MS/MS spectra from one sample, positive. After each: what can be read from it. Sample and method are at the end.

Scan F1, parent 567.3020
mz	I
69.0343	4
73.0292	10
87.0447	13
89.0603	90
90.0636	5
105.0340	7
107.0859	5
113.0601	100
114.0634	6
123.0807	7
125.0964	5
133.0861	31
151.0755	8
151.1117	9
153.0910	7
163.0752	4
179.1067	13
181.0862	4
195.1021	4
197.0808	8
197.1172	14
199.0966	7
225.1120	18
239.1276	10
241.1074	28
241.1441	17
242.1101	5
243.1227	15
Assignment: Tentative formulas, best first: C26H47O13+, score 0.22. Small ions: 89.0603 C4H9O2+, 87.0447 C4H7O2+, 73.0292 C3H5O2+. Eluted at 330 s.

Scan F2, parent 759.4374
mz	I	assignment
59.0500	12	C3H7O+
73.0291	13	C3H5O2+
87.0446	22	C4H7O2+
89.0603	100	C4H9O2+
90.0637	6
91.0581	23
103.0758	7	C5H11O2+
105.0339	20	C7H5O+
113.0600	86	C6H9O2+
114.0634	6
133.0860	38
151.1118	10	C10H15O+
167.0555	14	C5H11O6+
173.0600	12
175.0756	8
179.1070	13	C11H15O2+
197.1170	16
211.1484	6
225.0428	5
239.0930	6	C12H15O5+
239.1269	15
241.1072	11
241.1431	22
299.0614	20
300.0618	5
359.0269	6
371.1677	14
759.4336	65	precursor
Assignment: C33H68NaO17+; most likely C33H68O17 as [M+Na]+. No structure assigned. This ion alone may not settle the call. Eluted at 331 s.

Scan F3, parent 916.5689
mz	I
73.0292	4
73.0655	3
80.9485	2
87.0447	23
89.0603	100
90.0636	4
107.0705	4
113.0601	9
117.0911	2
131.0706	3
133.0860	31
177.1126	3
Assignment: Small ions: 89.0603 C4H9O2+, 87.0447 C4H7O2+. Eluted at 332 s.

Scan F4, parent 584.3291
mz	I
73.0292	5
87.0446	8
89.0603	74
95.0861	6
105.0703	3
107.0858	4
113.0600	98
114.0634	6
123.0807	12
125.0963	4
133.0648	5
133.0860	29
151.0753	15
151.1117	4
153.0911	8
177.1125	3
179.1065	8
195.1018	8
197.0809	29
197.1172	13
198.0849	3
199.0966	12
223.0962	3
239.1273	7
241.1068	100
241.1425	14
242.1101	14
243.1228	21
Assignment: Tentative formulas, best first: C26H50NO13+, score 0.10. Small ions: 89.0603 C4H9O2+, 87.0446 C4H7O2+, 73.0292 C3H5O2+. Eluted at 332 s.

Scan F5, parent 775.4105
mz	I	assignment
59.0500	10	C3H7O+
69.0342	5	C4H5O+
70.0658	4
73.0291	18	C3H5O2+
80.9483	4
83.0496	4	C5H7O+
87.0446	23	C4H7O2+
89.0603	100	C4H9O2+
90.0636	5
92.0373	2
99.0444	2
101.0599	4
103.0393	5	C4H7O3+
105.0338	18	C7H5O+
107.0705	4	C4H11O3+
109.0649	2
113.0601	57	C6H9O2+
133.0861	33
153.0911	2
167.0705	7	C9H11O3+
169.1009	7
173.0597	11
177.1122	4	C8H17O4+
209.1323	4
211.1475	11
255.1389	8
301.1417	2
775.4039	6	precursor
Assignment: C33H68KO17+; most likely C33H68O17 as [M+K]+. No structure assigned. This ion alone may not settle the call. Eluted at 333 s.

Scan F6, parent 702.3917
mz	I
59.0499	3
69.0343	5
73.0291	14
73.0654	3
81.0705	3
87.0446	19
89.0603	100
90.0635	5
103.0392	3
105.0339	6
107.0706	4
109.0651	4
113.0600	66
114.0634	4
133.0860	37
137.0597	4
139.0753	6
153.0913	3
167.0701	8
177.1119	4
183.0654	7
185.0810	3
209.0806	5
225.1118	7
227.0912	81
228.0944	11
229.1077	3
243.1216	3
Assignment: Small ions: 89.0603 C4H9O2+, 87.0446 C4H7O2+, 73.0291 C3H5O2+. Eluted at 334 s.

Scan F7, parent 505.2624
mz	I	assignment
59.0500	2
69.0342	2
73.0291	8	C3H5O2+
73.0655	1
80.0550	3
87.0446	9	C4H7O2+
89.0603	65	C4H9O2+
90.0191	2
90.0636	3
101.0601	2
102.0681	3
105.0339	4	C7H5O+
106.0523	2
113.0600	23	C6H9O2+
114.0632	3
131.0710	2
133.0860	20
134.0894	2
163.0752	1
167.0703	2
177.1122	2
225.1116	4
419.2255	2
503.2456	2
505.2614	100	precursor
Assignment: C22H42NaO11+; most likely C22H42O11 as [M+Na]+. No structure assigned. This ion alone may not settle the call. Eluted at 334 s.

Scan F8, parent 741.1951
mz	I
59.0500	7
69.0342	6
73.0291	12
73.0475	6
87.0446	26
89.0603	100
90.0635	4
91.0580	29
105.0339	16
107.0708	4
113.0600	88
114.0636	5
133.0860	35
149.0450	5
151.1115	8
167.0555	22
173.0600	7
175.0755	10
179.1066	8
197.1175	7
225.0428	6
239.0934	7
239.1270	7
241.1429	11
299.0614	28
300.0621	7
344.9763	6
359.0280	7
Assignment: Small ions: 89.0603 C4H9O2+, 87.0446 C4H7O2+, 73.0291 C3H5O2+, 59.0500 C3H7O+. Eluted at 335 s.

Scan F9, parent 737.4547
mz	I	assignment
59.0499	18	C3H7O+
69.0342	4
73.0291	15	C3H5O2+
73.0655	4
83.0498	5	C5H7O+
87.0446	33	C4H7O2+
89.0603	100	C4H9O2+
90.0637	4
99.0444	3
103.0758	13	C5H11O2+
105.0339	14	C7H5O+
107.0707	4
113.0600	51	C6H9O2+
114.0634	4
117.0913	3
129.0547	4	C6H9O3+
131.0703	5	C6H11O3+
133.0860	33
153.0909	4
155.0704	4
157.0861	4
173.0596	14
175.0754	13	C11H11O2+
177.1122	4	C8H17O4+
217.0860	3
219.1016	6	C13H15O3+
239.1279	7	C13H19O4+
367.2118	4
Assignment: Ion formula probably C33H69O17+. This ion alone may not settle the call. Eluted at 335 s.

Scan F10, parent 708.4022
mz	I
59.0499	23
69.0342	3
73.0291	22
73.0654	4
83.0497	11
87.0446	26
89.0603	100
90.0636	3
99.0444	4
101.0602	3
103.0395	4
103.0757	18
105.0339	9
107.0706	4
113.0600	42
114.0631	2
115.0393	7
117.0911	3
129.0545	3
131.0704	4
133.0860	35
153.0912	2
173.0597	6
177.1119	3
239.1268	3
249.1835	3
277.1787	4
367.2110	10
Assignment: Small ions: 89.0603 C4H9O2+, 87.0446 C4H7O2+, 73.0291 C3H5O2+, 59.0499 C3H7O+. Eluted at 336 s.

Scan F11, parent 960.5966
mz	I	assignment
73.0292	4	C3H5O2+
73.0656	2
80.9485	6
87.0446	24	C4H7O2+
89.0603	100	C4H9O2+ (*CCOCCO)
90.0635	2
105.0338	2
113.0601	12	C6H9O2+
133.0860	29
Assignment: [M+NH4]+ of C42H86O22, probably OCCOCCOCCOCCOCCOCCOCCOCCOCCOCCOCCOCCOCCOCCOCCOCCOCCOCCOCCOCCOCCO. Class: Organooxygen compounds. Eluted at 337 s.
Ranked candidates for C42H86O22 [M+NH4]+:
OCCOCCOCCOCCOCCOCCOCCOCCOCCOCCOCCOCCOCCOCCOCCOCCOCCOCCOCCOCCOCCO 0.76
something else 0.24

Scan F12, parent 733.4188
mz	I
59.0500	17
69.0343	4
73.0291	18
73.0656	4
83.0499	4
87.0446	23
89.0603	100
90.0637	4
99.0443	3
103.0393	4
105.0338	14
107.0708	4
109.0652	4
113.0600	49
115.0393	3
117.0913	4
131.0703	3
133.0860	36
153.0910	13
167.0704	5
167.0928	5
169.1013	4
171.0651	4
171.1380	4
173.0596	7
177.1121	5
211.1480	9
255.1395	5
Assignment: Small ions: 89.0603 C4H9O2+, 87.0446 C4H7O2+, 73.0291 C3H5O2+, 59.0500 C3H7O+. Eluted at 337 s.

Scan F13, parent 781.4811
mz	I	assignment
59.0500	42	C3H7O+
69.0343	3
73.0291	12	C3H5O2+
73.0655	6	C4H9O+
83.0498	4	C5H7O+
87.0446	26	C4H7O2+
89.0603	100	C4H9O2+
90.0637	4
103.0393	2
103.0758	32	C5H11O2+ (*CCOCCOC)
104.0789	3
105.0338	11	C7H5O+
107.0708	4	C4H11O3+ (*OCCOCCO)
113.0601	47	C6H9O2+
114.0635	3
117.0916	3
129.0547	3
131.0701	3
133.0861	33
134.0893	2
147.1014	2
153.0910	3
173.0599	8
175.0755	7	C11H11O2+
177.1121	3
217.0857	2
219.1012	3
239.1277	5	C13H19O4+
Assignment: [M+H]+ of C35H72O18, probably COCCOCCOCCOCCOCCOCCOCCOCCOCCOCCOCCOCCOCCOCCOCCOCCOCCO. Eluted at 338 s.

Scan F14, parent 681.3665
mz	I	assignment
59.0499	6	C3H7O+
69.0342	6	C4H5O+
73.0292	11	C3H5O2+
73.0655	3
87.0446	20	C4H7O2+
89.0603	100	C4H9O2+
90.0635	5
91.0584	3
99.0446	3
103.0757	4
105.0339	12	C7H5O+
113.0600	70	C6H9O2+
114.0634	5
115.0393	3
131.0705	3
133.0860	33
151.1116	3
167.0558	3
173.0595	10
177.1120	4
179.1065	4
197.1165	3
203.1074	3
225.0423	3
225.1120	4
239.0933	3
241.1422	3
681.3660	13	precursor
Assignment: Tentatively C=C(C)C(=O)OCCOCCOCCOCCOCCOCCOCCOCCOCCOCCOCCOCCOCCO (C30H58O15, [M+Na]+). This ion alone may not settle the call. Eluted at 338 s.

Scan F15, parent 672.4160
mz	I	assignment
59.0500	7	C3H7O+
73.0292	14	C3H5O2+
87.0447	18	C4H7O2+
89.0603	100	C4H9O2+
91.0581	7
105.0339	8	C7H5O+
107.0860	5	C8H11+
113.0601	86	C6H9O2+
114.0633	4
123.0807	6	C8H11O+
123.1169	4	C9H15+
125.0963	6	C8H13O+
133.0860	39
151.0756	6	C9H11O2+
151.1117	11	C10H15O+
153.0911	9	C9H13O2+
173.0599	5
177.0910	4	C11H13O2+
179.1067	16	C11H15O2+
195.1017	7	C11H15O3+
197.0808	10	C10H13O4+
197.1172	23	C11H17O3+
199.0966	11	C10H15O4+
239.1276	16	C13H19O4+
241.1068	34	C12H17O5+
241.1435	28	C13H21O4+
242.1106	5
243.1225	24	C12H19O5+
Assignment: Ion formula probably C31H62NO14+. Eluted at 338 s.

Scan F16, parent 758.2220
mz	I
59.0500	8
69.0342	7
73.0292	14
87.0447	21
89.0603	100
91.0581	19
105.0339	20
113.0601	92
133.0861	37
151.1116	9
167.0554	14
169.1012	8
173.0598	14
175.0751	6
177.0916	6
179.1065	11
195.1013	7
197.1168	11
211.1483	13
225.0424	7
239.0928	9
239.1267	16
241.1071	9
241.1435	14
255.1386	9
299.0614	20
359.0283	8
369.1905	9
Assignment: Small ions: 89.0603 C4H9O2+, 87.0447 C4H7O2+, 73.0292 C3H5O2+, 59.0500 C3H7O+. Eluted at 339 s.

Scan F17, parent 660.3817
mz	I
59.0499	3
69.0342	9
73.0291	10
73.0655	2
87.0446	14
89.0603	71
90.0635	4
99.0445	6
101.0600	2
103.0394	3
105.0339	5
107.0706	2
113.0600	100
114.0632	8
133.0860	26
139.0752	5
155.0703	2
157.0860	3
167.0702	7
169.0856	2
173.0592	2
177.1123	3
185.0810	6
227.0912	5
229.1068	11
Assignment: Small ions: 89.0603 C4H9O2+, 87.0446 C4H7O2+, 73.0291 C3H5O2+. Eluted at 339 s.

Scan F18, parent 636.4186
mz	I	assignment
59.0499	28	C3H7O+
69.0342	4	C4H5O+
73.0291	10	C3H5O2+
73.0655	4
87.0446	19	C4H7O2+
89.0603	100	C4H9O2+
90.0636	6
101.0602	2
103.0758	22	C5H11O2+
105.0339	9	C7H5O+
107.0706	4
113.0600	70	C6H9O2+
114.0633	9
115.0393	2
115.0646	3
115.0751	2
131.0704	3
133.0860	34
134.0894	3
153.0908	3
159.0647	3
173.0443	3
173.0597	5
177.1128	3
179.1064	3
205.0705	2
241.1422	2
634.3102	2
Assignment: Ion formula probably C28H62NO14+. This spectrum alone may not be enough to confirm it. Eluted at 340 s.
Ranked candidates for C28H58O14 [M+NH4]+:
COCCOCCOCCOCCOCCOCCOCCOCCOCCOCCOCCOCCOCCOC 0.22
something else 0.78

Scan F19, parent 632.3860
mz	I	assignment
69.0343	6	C4H5O+
73.0292	3
87.0447	5	C4H7O2+
89.0603	36	C4H9O2+
113.0601	100	C6H9O2+
114.0634	7
125.0961	2
133.0861	12
139.0754	4
199.0970	4
243.1231	7	C12H19O5+
Assignment: C28H58NO14+; most likely C28H54O14 as [M+NH4]+. No structure assigned. Eluted at 340 s.
Ranked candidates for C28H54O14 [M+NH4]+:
C=C(C)C(=O)OCCOCCOCCOCCOCCOCCOCCOCCOCCOCCOCCOCCO 0.59
something else 0.41

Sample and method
Source: Theonella swinhoei
Mass spectrometer: Q Exactive
Sample: strain: yellow chemotype
Project: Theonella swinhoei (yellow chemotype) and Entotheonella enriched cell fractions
